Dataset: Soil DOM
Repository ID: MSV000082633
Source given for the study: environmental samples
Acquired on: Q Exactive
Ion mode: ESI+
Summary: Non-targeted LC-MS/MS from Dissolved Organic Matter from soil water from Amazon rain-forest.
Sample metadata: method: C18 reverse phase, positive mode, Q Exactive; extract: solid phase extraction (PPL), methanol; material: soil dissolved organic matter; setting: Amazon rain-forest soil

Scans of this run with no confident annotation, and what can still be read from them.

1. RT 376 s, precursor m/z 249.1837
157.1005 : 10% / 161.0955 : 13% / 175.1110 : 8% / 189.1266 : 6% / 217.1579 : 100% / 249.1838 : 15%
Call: No annotation.

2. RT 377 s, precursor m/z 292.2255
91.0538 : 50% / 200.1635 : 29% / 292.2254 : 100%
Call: Low-mass fragments fit 91.0538 C7H7+. Commonly read as 91.0538 (benzyl or tropylium), though other structures fit.

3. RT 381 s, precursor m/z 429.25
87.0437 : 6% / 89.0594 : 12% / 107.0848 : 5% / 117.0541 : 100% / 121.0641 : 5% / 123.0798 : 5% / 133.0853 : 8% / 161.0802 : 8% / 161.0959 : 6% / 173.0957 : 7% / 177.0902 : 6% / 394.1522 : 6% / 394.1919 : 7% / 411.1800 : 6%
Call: Low-mass fragments fit 161.0802 C7H13O4+, 133.0853 C6H13O3+, 123.0798 C8H11O+, 121.0641 C8H9O+, 117.0541 C5H9O3+, 89.0594 C4H9O2+, 87.0437 C4H7O2+.

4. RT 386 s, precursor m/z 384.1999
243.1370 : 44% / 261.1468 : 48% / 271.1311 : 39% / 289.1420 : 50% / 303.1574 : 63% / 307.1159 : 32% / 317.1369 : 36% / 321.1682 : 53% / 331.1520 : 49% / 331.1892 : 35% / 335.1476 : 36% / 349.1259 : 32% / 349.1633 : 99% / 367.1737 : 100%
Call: No confident match or formula.

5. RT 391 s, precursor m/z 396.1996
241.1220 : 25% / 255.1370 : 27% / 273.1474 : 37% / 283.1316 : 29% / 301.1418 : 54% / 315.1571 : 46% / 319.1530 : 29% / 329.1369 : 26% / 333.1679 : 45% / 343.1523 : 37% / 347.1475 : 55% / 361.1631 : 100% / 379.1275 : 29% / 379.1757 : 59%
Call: No annotation.

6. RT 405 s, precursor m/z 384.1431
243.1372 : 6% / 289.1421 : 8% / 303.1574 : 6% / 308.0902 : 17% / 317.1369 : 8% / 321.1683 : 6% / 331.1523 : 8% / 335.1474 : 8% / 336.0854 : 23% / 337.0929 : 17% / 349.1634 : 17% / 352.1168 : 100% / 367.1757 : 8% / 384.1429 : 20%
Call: Not annotated.

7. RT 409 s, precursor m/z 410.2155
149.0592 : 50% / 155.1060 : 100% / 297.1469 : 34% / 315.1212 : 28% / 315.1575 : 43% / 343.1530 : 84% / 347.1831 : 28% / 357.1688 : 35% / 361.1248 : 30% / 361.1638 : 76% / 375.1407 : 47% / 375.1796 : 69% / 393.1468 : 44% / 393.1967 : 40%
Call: Low-mass fragments fit 155.1060 C9H15O2+.

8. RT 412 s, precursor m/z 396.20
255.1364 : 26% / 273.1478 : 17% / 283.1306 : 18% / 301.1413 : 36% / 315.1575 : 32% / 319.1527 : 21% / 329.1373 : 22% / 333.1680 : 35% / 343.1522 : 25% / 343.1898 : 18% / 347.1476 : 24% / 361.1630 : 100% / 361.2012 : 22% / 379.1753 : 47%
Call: Not annotated.
